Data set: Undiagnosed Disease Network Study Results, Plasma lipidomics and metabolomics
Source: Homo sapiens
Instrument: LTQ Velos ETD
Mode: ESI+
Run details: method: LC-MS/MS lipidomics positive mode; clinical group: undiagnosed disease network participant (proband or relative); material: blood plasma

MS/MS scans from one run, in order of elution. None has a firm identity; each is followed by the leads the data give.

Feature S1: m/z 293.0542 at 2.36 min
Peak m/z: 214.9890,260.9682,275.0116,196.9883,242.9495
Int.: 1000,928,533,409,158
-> Reads as inorganic or metal-containing ion. A better scan would help confirm this. Estimated probability 0.78.

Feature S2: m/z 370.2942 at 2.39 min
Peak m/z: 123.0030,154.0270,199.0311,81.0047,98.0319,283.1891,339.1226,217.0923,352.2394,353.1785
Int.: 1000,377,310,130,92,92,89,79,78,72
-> Best ion formula, uncertain: C21H40NO4+. A better scan would help confirm this.

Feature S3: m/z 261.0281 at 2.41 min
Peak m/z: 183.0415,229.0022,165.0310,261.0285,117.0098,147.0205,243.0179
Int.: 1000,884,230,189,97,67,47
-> Reads as metal adduct ion. Estimated probability 0.72.
